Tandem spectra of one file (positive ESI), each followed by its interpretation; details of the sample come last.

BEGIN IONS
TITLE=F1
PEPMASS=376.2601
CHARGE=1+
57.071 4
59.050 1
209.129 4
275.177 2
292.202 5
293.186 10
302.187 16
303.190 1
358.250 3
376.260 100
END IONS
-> Composition C21H34N3O3+; not identified further. Retention time: 1416 s.

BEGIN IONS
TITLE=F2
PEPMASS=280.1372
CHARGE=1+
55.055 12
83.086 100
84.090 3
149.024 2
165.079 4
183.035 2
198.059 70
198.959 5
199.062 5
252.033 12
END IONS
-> Best ion formula, uncertain: C15H22NO2S+. Confidence 0.67. Retention time: 1424 s.
Assigned peaks: 55.055 C4H7+; 83.086 C6H11+; 198.059 C9H12NO2S+ (loss of C6H10)

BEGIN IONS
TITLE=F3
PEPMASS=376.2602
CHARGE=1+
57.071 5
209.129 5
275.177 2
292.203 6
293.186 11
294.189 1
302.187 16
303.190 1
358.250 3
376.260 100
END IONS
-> Likely CC(C)(C)C(=O)Nc1cc(NC(=O)C(C)(C)C)cc(NC(=O)C(C)(C)C)c1 (C21H33N3O3, [M+H]+). Likely class: Benzene and substituted derivatives. Confidence 0.76. Retention time: 1424 s.
Structure candidates for C21H33N3O3 [M+H]+, most likely first: 76% CC(C)(C)C(=O)Nc1cc(NC(=O)C(C)(C)C)cc(NC(=O)C(C)(C)C)c1; 24% none of these
Assigned peaks: 57.071 C4H9+ from *C(C)(C)C; 209.129 C11H17N2O2+; 275.177 C16H23N2O2+ from *c1cc(NC(=O)C(C)(C)C)cc(NC(=O)C(C)(C)C)c1; 292.203 C16H26N3O2+ from *Nc1cc(NC(=O)C(C)(C)C)cc(NC(=O)C(C)(C)C)c1; 302.187 C17H24N3O2+ (loss of C4H10O); 358.250 C21H32N3O2+ (loss of H2O); 376.260 C21H34N3O3+ precursor

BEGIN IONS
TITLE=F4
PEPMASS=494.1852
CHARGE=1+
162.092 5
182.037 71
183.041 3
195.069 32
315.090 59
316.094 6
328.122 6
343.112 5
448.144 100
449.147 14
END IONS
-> C27H29ClN3O4+; most likely C27H28ClN3O4 as [M+H]+. No structure assigned. Confidence 0.74. Retention time: 1416 s.
Assigned peaks: 162.092 C10H12NO+; 182.037 C9H9ClNO+; 195.069 C10H12ClN2+; 315.090 C17H16ClN2O2+; 328.122 C18H19ClN3O+; 343.112 C20H20ClO3+; 448.144 C25H23ClN3O3+ (loss of C2H6O)

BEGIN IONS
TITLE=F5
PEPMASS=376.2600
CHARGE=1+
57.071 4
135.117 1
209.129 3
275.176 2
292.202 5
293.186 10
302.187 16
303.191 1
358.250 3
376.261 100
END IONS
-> Likely CC(C)(C)C(=O)Nc1cc(NC(=O)C(C)(C)C)cc(NC(=O)C(C)(C)C)c1 (C21H33N3O3, [M+H]+). Likely class: Benzene and substituted derivatives. Confidence 0.76. Retention time: 1426 s.
Structure candidates for C21H33N3O3 [M+H]+, most likely first: 76% CC(C)(C)C(=O)Nc1cc(NC(=O)C(C)(C)C)cc(NC(=O)C(C)(C)C)c1; 24% none of these
Assigned peaks: 57.071 C4H9+ from *C(C)(C)C; 135.117 C10H15+; 209.129 C11H17N2O2+; 302.187 C17H24N3O2+ (loss of C4H10O); 358.250 C21H32N3O2+ (loss of H2O); 376.261 C21H34N3O3+ precursor

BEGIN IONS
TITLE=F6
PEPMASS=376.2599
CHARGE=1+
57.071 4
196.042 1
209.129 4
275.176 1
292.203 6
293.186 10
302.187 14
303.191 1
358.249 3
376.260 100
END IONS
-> Likely CC(C)(C)C(=O)Nc1cc(NC(=O)C(C)(C)C)cc(NC(=O)C(C)(C)C)c1 (C21H33N3O3, [M+H]+). Likely class: Benzene and substituted derivatives. Confidence 0.76. Retention time: 1417 s.
Structure candidates for C21H33N3O3 [M+H]+, most likely first: 76% CC(C)(C)C(=O)Nc1cc(NC(=O)C(C)(C)C)cc(NC(=O)C(C)(C)C)c1; 24% none of these
Assigned peaks: 57.071 C4H9+ from *C(C)(C)C; 209.129 C11H17N2O2+; 275.176 C16H23N2O2+ from *c1cc(NC(=O)C(C)(C)C)cc(NC(=O)C(C)(C)C)c1; 302.187 C17H24N3O2+ (loss of C4H10O); 376.260 C21H34N3O3+ precursor

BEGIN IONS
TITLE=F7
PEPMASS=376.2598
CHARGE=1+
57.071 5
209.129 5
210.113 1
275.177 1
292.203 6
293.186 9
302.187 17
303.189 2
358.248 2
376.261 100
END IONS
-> Likely CC(C)(C)C(=O)Nc1cc(NC(=O)C(C)(C)C)cc(NC(=O)C(C)(C)C)c1 (C21H33N3O3, [M+H]+). Likely class: Benzene and substituted derivatives. Confidence 0.76. Retention time: 1413 s.
Structure candidates for C21H33N3O3 [M+H]+, most likely first: 76% CC(C)(C)C(=O)Nc1cc(NC(=O)C(C)(C)C)cc(NC(=O)C(C)(C)C)c1; 24% none of these
Assigned peaks: 57.071 C4H9+ from *C(C)(C)C; 209.129 C11H17N2O2+; 210.113 C11H16NO3+; 275.177 C16H23N2O2+ from *c1cc(NC(=O)C(C)(C)C)cc(NC(=O)C(C)(C)C)c1; 302.187 C17H24N3O2+ (loss of C4H10O); 376.261 C21H34N3O3+ precursor

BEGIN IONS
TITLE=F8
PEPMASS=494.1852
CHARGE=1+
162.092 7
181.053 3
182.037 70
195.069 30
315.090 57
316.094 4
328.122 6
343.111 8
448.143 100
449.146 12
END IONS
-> C27H29ClN3O4+; most likely C27H28ClN3O4 as [M+H]+. No structure assigned. Confidence 0.74. Retention time: 1413 s.
Assigned peaks: 162.092 C10H12NO+; 182.037 C9H9ClNO+; 195.069 C10H12ClN2+; 315.090 C20H13NO3+•; 328.122 C18H19ClN3O+; 343.111 C20H20ClO3+; 448.143 C25H23ClN3O3+ (loss of C2H6O)

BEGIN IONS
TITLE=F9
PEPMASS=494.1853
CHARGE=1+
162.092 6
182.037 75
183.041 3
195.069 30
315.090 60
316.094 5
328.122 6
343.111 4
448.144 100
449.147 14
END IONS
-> C27H29ClN3O4+; most likely C27H28ClN3O4 as [M+H]+. No structure assigned. Confidence 0.74. Retention time: 1413 s.
Assigned peaks: 162.092 C10H12NO+; 182.037 C9H9ClNO+; 195.069 C10H12ClN2+; 315.090 C20H13NO3+•; 328.122 C18H19ClN3O+; 343.111 C20H20ClO3+; 448.144 C25H23ClN3O3+ (loss of C2H6O)

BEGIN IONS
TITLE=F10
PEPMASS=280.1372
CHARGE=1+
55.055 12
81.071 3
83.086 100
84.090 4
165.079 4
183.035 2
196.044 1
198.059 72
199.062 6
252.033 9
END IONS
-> Best ion formula, uncertain: C15H22NO2S+. Confidence 0.67. Retention time: 1425 s.
Assigned peaks: 55.055 C4H7+; 83.086 C6H11+; 198.059 C9H12NO2S+ (loss of C6H10)

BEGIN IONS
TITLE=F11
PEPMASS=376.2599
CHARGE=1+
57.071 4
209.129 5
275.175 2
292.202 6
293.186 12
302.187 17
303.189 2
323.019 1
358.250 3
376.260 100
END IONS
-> Composition C21H34N3O3+; not identified further. Retention time: 1415 s.

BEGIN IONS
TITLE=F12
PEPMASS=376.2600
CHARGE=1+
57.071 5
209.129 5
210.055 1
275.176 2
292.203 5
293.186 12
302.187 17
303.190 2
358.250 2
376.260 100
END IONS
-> Likely CC(C)(C)C(=O)Nc1cc(NC(=O)C(C)(C)C)cc(NC(=O)C(C)(C)C)c1 (C21H33N3O3, [M+H]+). Likely class: Benzene and substituted derivatives. Confidence 0.76. Retention time: 1419 s.
Structure candidates for C21H33N3O3 [M+H]+, most likely first: 76% CC(C)(C)C(=O)Nc1cc(NC(=O)C(C)(C)C)cc(NC(=O)C(C)(C)C)c1; 24% none of these
Assigned peaks: 57.071 C4H9+ from *C(C)(C)C; 209.129 C11H17N2O2+; 292.203 C16H26N3O2+ from *Nc1cc(NC(=O)C(C)(C)C)cc(NC(=O)C(C)(C)C)c1; 302.187 C17H24N3O2+ (loss of C4H10O); 358.250 C21H32N3O2+ (loss of H2O); 376.260 C21H34N3O3+ precursor

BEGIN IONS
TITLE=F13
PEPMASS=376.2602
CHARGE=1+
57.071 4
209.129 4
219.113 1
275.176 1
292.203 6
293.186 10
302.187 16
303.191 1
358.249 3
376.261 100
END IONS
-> Likely CC(C)(C)C(=O)Nc1cc(NC(=O)C(C)(C)C)cc(NC(=O)C(C)(C)C)c1 (C21H33N3O3, [M+H]+). Likely class: Benzene and substituted derivatives. Confidence 0.76. Retention time: 1424 s.
Structure candidates for C21H33N3O3 [M+H]+, most likely first: 76% CC(C)(C)C(=O)Nc1cc(NC(=O)C(C)(C)C)cc(NC(=O)C(C)(C)C)c1; 24% none of these
Assigned peaks: 57.071 C4H9+ from *C(C)(C)C; 209.129 C11H17N2O2+; 219.113 C12H15N2O2+; 292.203 C16H26N3O2+ from *Nc1cc(NC(=O)C(C)(C)C)cc(NC(=O)C(C)(C)C)c1; 302.187 C17H24N3O2+ (loss of C4H10O); 376.261 C21H34N3O3+ precursor

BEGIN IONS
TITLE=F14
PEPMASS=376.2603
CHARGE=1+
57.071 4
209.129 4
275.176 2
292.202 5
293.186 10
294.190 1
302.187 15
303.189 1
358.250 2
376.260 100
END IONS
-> Likely CC(C)(C)C(=O)Nc1cc(NC(=O)C(C)(C)C)cc(NC(=O)C(C)(C)C)c1 (C21H33N3O3, [M+H]+). Likely class: Benzene and substituted derivatives. Confidence 0.76. Retention time: 1422 s.
Structure candidates for C21H33N3O3 [M+H]+, most likely first: 76% CC(C)(C)C(=O)Nc1cc(NC(=O)C(C)(C)C)cc(NC(=O)C(C)(C)C)c1; 24% none of these
Assigned peaks: 57.071 C4H9+ from *C(C)(C)C; 209.129 C11H17N2O2+; 275.176 C16H23N2O2+ from *c1cc(NC(=O)C(C)(C)C)cc(NC(=O)C(C)(C)C)c1; 302.187 C17H24N3O2+ (loss of C4H10O); 376.260 C21H34N3O3+ precursor

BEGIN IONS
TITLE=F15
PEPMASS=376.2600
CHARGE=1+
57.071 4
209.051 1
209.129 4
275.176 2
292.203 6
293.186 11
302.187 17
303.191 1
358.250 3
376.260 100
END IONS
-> Likely CC(C)(C)C(=O)Nc1cc(NC(=O)C(C)(C)C)cc(NC(=O)C(C)(C)C)c1 (C21H33N3O3, [M+H]+). Likely class: Benzene and substituted derivatives. Confidence 0.76. Retention time: 1417 s.
Structure candidates for C21H33N3O3 [M+H]+, most likely first: 76% CC(C)(C)C(=O)Nc1cc(NC(=O)C(C)(C)C)cc(NC(=O)C(C)(C)C)c1; 24% none of these
Assigned peaks: 57.071 C4H9+ from *C(C)(C)C; 209.129 C11H17N2O2+; 275.176 C16H23N2O2+ from *c1cc(NC(=O)C(C)(C)C)cc(NC(=O)C(C)(C)C)c1; 292.203 C16H26N3O2+ from *Nc1cc(NC(=O)C(C)(C)C)cc(NC(=O)C(C)(C)C)c1; 302.187 C17H24N3O2+ (loss of C4H10O); 376.260 C21H34N3O3+ precursor

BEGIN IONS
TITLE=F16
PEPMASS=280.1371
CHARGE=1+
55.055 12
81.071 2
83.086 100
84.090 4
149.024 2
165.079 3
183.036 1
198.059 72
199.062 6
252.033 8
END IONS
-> Best ion formula, uncertain: C15H22NO2S+. Confidence 0.67. Retention time: 1424 s.
Assigned peaks: 55.055 C4H7+; 83.086 C6H11+; 198.059 C9H12NO2S+ (loss of C6H10)

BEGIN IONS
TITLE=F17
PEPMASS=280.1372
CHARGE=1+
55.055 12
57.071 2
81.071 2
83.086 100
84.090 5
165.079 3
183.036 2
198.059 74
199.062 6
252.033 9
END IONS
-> Best ion formula, uncertain: C15H22NO2S+. Confidence 0.67. Retention time: 1426 s.
Assigned peaks: 55.055 C4H7+; 83.086 C6H11+; 198.059 C9H12NO2S+ (loss of C6H10)

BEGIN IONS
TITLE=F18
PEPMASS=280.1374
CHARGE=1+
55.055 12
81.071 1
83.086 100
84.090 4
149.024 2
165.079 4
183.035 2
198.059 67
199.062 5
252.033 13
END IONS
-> Best ion formula, uncertain: C15H22NO2S+. Confidence 0.67. Retention time: 1420 s.
Assigned peaks: 55.055 C4H7+; 83.086 C6H11+; 198.059 C9H12NO2S+ (loss of C6H10)

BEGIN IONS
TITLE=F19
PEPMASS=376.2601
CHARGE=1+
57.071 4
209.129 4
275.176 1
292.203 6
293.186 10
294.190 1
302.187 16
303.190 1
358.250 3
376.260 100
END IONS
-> Likely CC(C)(C)C(=O)Nc1cc(NC(=O)C(C)(C)C)cc(NC(=O)C(C)(C)C)c1 (C21H33N3O3, [M+H]+). Likely class: Benzene and substituted derivatives. Confidence 0.76. Retention time: 1422 s.
Structure candidates for C21H33N3O3 [M+H]+, most likely first: 76% CC(C)(C)C(=O)Nc1cc(NC(=O)C(C)(C)C)cc(NC(=O)C(C)(C)C)c1; 24% none of these
Assigned peaks: 57.071 C4H9+ from *C(C)(C)C; 209.129 C11H17N2O2+; 302.187 C17H24N3O2+ (loss of C4H10O); 376.260 C21H34N3O3+ precursor

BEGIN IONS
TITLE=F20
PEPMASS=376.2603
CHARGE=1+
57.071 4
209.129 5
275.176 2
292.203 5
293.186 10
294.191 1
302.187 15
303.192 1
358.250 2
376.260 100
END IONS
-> Likely CC(C)(C)C(=O)Nc1cc(NC(=O)C(C)(C)C)cc(NC(=O)C(C)(C)C)c1 (C21H33N3O3, [M+H]+). Likely class: Benzene and substituted derivatives. Confidence 0.76. Retention time: 1421 s.
Structure candidates for C21H33N3O3 [M+H]+, most likely first: 76% CC(C)(C)C(=O)Nc1cc(NC(=O)C(C)(C)C)cc(NC(=O)C(C)(C)C)c1; 24% none of these
Assigned peaks: 57.071 C4H9+ from *C(C)(C)C; 209.129 C11H17N2O2+; 292.203 C16H26N3O2+ from *Nc1cc(NC(=O)C(C)(C)C)cc(NC(=O)C(C)(C)C)c1; 302.187 C17H24N3O2+ (loss of C4H10O); 358.250 C21H32N3O2+ (loss of H2O); 376.260 C21H34N3O3+ precursor

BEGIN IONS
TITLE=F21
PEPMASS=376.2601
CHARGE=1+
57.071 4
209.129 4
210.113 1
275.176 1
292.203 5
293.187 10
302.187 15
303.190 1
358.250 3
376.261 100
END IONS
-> Likely CC(C)(C)C(=O)Nc1cc(NC(=O)C(C)(C)C)cc(NC(=O)C(C)(C)C)c1 (C21H33N3O3, [M+H]+). Likely class: Benzene and substituted derivatives. Confidence 0.76. Retention time: 1420 s.
Structure candidates for C21H33N3O3 [M+H]+, most likely first: 76% CC(C)(C)C(=O)Nc1cc(NC(=O)C(C)(C)C)cc(NC(=O)C(C)(C)C)c1; 24% none of these
Assigned peaks: 57.071 C4H9+ from *C(C)(C)C; 209.129 C11H17N2O2+; 210.113 C11H16NO3+; 275.176 C16H23N2O2+ from *c1cc(NC(=O)C(C)(C)C)cc(NC(=O)C(C)(C)C)c1; 292.203 C16H26N3O2+ from *Nc1cc(NC(=O)C(C)(C)C)cc(NC(=O)C(C)(C)C)c1; 302.187 C17H24N3O2+ (loss of C4H10O); 358.250 C21H32N3O2+ (loss of H2O); 376.261 C21H34N3O3+ precursor

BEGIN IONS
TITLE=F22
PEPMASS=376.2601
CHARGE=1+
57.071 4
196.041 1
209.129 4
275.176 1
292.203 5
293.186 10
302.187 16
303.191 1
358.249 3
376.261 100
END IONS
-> Likely CC(C)(C)C(=O)Nc1cc(NC(=O)C(C)(C)C)cc(NC(=O)C(C)(C)C)c1 (C21H33N3O3, [M+H]+). Likely class: Benzene and substituted derivatives. Confidence 0.76. Retention time: 1419 s.
Structure candidates for C21H33N3O3 [M+H]+, most likely first: 76% CC(C)(C)C(=O)Nc1cc(NC(=O)C(C)(C)C)cc(NC(=O)C(C)(C)C)c1; 24% none of these
Assigned peaks: 57.071 C4H9+ from *C(C)(C)C; 209.129 C11H17N2O2+; 275.176 C16H23N2O2+ from *c1cc(NC(=O)C(C)(C)C)cc(NC(=O)C(C)(C)C)c1; 302.187 C17H24N3O2+ (loss of C4H10O); 376.261 C21H34N3O3+ precursor

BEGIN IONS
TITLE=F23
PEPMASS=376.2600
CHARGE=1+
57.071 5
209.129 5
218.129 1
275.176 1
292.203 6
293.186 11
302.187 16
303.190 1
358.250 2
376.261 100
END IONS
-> Likely CC(C)(C)C(=O)Nc1cc(NC(=O)C(C)(C)C)cc(NC(=O)C(C)(C)C)c1 (C21H33N3O3, [M+H]+). Likely class: Benzene and substituted derivatives. Confidence 0.76. Retention time: 1415 s.
Structure candidates for C21H33N3O3 [M+H]+, most likely first: 76% CC(C)(C)C(=O)Nc1cc(NC(=O)C(C)(C)C)cc(NC(=O)C(C)(C)C)c1; 24% none of these
Assigned peaks: 57.071 C4H9+ from *C(C)(C)C; 209.129 C11H17N2O2+; 218.129 C12H16N3O+; 275.176 C16H23N2O2+ from *c1cc(NC(=O)C(C)(C)C)cc(NC(=O)C(C)(C)C)c1; 292.203 C16H26N3O2+ from *Nc1cc(NC(=O)C(C)(C)C)cc(NC(=O)C(C)(C)C)c1; 302.187 C17H24N3O2+ (loss of C4H10O); 358.250 C21H32N3O2+ (loss of H2O); 376.261 C21H34N3O3+ precursor

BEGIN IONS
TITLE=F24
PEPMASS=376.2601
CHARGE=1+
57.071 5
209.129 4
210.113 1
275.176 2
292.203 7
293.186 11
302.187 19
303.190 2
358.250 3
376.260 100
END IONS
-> Likely CC(C)(C)C(=O)Nc1cc(NC(=O)C(C)(C)C)cc(NC(=O)C(C)(C)C)c1 (C21H33N3O3, [M+H]+). Likely class: Benzene and substituted derivatives. Confidence 0.76. Retention time: 1413 s.
Structure candidates for C21H33N3O3 [M+H]+, most likely first: 76% CC(C)(C)C(=O)Nc1cc(NC(=O)C(C)(C)C)cc(NC(=O)C(C)(C)C)c1; 24% none of these
Assigned peaks: 57.071 C4H9+ from *C(C)(C)C; 209.129 C11H17N2O2+; 210.113 C11H16NO3+; 275.176 C16H23N2O2+ from *c1cc(NC(=O)C(C)(C)C)cc(NC(=O)C(C)(C)C)c1; 292.203 C16H26N3O2+ from *Nc1cc(NC(=O)C(C)(C)C)cc(NC(=O)C(C)(C)C)c1; 302.187 C17H24N3O2+ (loss of C4H10O); 358.250 C21H32N3O2+ (loss of H2O); 376.260 C21H34N3O3+ precursor

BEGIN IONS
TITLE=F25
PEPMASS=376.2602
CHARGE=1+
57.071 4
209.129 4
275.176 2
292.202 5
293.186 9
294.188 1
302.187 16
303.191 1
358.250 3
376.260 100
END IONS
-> Likely CC(C)(C)C(=O)Nc1cc(NC(=O)C(C)(C)C)cc(NC(=O)C(C)(C)C)c1 (C21H33N3O3, [M+H]+). Likely class: Benzene and substituted derivatives. Confidence 0.76. Retention time: 1425 s.
Structure candidates for C21H33N3O3 [M+H]+, most likely first: 76% CC(C)(C)C(=O)Nc1cc(NC(=O)C(C)(C)C)cc(NC(=O)C(C)(C)C)c1; 24% none of these
Assigned peaks: 57.071 C4H9+ from *C(C)(C)C; 209.129 C11H17N2O2+; 275.176 C16H23N2O2+ from *c1cc(NC(=O)C(C)(C)C)cc(NC(=O)C(C)(C)C)c1; 302.187 C17H24N3O2+ (loss of C4H10O); 358.250 C21H32N3O2+ (loss of H2O); 376.260 C21H34N3O3+ precursor

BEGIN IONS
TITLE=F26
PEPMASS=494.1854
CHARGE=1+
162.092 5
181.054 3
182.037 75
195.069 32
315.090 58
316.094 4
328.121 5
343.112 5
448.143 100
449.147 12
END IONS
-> C27H29ClN3O4+; most likely C27H28ClN3O4 as [M+H]+. No structure assigned. Confidence 0.74. Retention time: 1416 s.
Assigned peaks: 162.092 C10H12NO+; 182.037 C9H9ClNO+; 195.069 C10H12ClN2+; 315.090 C20H13NO3+•; 448.143 C25H23ClN3O3+ (loss of C2H6O)

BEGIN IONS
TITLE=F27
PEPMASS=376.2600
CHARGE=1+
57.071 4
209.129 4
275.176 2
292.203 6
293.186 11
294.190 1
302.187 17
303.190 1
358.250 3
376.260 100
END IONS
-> Likely CC(C)(C)C(=O)Nc1cc(NC(=O)C(C)(C)C)cc(NC(=O)C(C)(C)C)c1 (C21H33N3O3, [M+H]+). Likely class: Benzene and substituted derivatives. Confidence 0.76. Retention time: 1423 s.
Structure candidates for C21H33N3O3 [M+H]+, most likely first: 76% CC(C)(C)C(=O)Nc1cc(NC(=O)C(C)(C)C)cc(NC(=O)C(C)(C)C)c1; 24% none of these
Assigned peaks: 57.071 C4H9+ from *C(C)(C)C; 209.129 C11H17N2O2+; 302.187 C17H24N3O2+ (loss of C4H10O); 376.260 C21H34N3O3+ precursor

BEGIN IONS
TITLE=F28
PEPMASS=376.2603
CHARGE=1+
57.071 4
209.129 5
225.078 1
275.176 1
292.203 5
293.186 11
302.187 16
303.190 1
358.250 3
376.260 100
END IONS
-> Likely CC(C)(C)C(=O)Nc1cc(NC(=O)C(C)(C)C)cc(NC(=O)C(C)(C)C)c1 (C21H33N3O3, [M+H]+). Likely class: Benzene and substituted derivatives. Confidence 0.76. Retention time: 1414 s.
Structure candidates for C21H33N3O3 [M+H]+, most likely first: 76% CC(C)(C)C(=O)Nc1cc(NC(=O)C(C)(C)C)cc(NC(=O)C(C)(C)C)c1; 24% none of these
Assigned peaks: 57.071 C4H9+ from *C(C)(C)C; 209.129 C11H17N2O2+; 292.203 C16H26N3O2+ from *Nc1cc(NC(=O)C(C)(C)C)cc(NC(=O)C(C)(C)C)c1; 302.187 C17H24N3O2+ (loss of C4H10O); 358.250 C21H32N3O2+ (loss of H2O); 376.260 C21H34N3O3+ precursor

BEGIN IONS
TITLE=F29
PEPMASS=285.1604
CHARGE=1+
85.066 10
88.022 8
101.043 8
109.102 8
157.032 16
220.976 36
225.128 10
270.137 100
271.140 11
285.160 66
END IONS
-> Composition C17H21N2O2+; not identified further. This scan alone may not settle the call. Retention time: 1421 s.

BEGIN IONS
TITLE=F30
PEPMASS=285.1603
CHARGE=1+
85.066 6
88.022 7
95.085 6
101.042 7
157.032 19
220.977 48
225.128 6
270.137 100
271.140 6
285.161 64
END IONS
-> Best ion formula, uncertain: C17H21N2O2+. Confidence 0.58. Retention time: 1419 s.
Assigned peaks: 85.066 C5H9O+; 95.085 C7H11+; 225.128 C16H17O+ (loss of CH4N2O); 270.137 C16H18N2O2+•; 285.161 C17H21N2O2+ precursor

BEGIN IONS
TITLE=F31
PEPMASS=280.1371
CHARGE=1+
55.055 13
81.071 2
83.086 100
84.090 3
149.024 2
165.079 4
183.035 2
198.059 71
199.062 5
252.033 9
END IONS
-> Best ion formula, uncertain: C15H22NO2S+. Confidence 0.67. Retention time: 1422 s.
Assigned peaks: 55.055 C4H7+; 83.086 C6H11+; 198.059 C9H12NO2S+ (loss of C6H10)

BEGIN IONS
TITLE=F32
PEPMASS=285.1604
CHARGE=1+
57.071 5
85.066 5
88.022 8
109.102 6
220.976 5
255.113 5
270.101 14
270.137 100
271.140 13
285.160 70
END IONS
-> C17H21N2O2+; most likely C17H20N2O2 as [M+H]+. No structure assigned. Retention time: 1426 s.

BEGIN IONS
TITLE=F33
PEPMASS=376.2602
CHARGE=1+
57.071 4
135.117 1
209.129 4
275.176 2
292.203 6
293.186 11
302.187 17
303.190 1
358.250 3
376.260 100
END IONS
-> Likely CC(C)(C)C(=O)Nc1cc(NC(=O)C(C)(C)C)cc(NC(=O)C(C)(C)C)c1 (C21H33N3O3, [M+H]+). Likely class: Benzene and substituted derivatives. Confidence 0.76. Retention time: 1426 s.
Structure candidates for C21H33N3O3 [M+H]+, most likely first: 76% CC(C)(C)C(=O)Nc1cc(NC(=O)C(C)(C)C)cc(NC(=O)C(C)(C)C)c1; 24% none of these
Assigned peaks: 57.071 C4H9+ from *C(C)(C)C; 135.117 C10H15+; 209.129 C11H17N2O2+; 275.176 C16H23N2O2+ from *c1cc(NC(=O)C(C)(C)C)cc(NC(=O)C(C)(C)C)c1; 292.203 C16H26N3O2+ from *Nc1cc(NC(=O)C(C)(C)C)cc(NC(=O)C(C)(C)C)c1; 302.187 C17H24N3O2+ (loss of C4H10O); 358.250 C21H32N3O2+ (loss of H2O); 376.260 C21H34N3O3+ precursor

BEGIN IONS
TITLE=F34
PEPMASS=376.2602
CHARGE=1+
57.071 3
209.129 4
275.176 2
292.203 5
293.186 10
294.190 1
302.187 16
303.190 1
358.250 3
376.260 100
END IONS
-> Likely CC(C)(C)C(=O)Nc1cc(NC(=O)C(C)(C)C)cc(NC(=O)C(C)(C)C)c1 (C21H33N3O3, [M+H]+). Likely class: Benzene and substituted derivatives. Confidence 0.76. Retention time: 1418 s.
Structure candidates for C21H33N3O3 [M+H]+, most likely first: 76% CC(C)(C)C(=O)Nc1cc(NC(=O)C(C)(C)C)cc(NC(=O)C(C)(C)C)c1; 24% none of these
Assigned peaks: 57.071 C4H9+ from *C(C)(C)C; 209.129 C11H17N2O2+; 302.187 C17H24N3O2+ (loss of C4H10O); 376.260 C21H34N3O3+ precursor

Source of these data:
Source given for the study: environmental samples
Study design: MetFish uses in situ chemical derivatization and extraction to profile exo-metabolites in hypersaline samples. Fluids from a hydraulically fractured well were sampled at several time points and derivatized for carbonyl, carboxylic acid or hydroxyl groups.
Method: hydroxyl derivatization
Study: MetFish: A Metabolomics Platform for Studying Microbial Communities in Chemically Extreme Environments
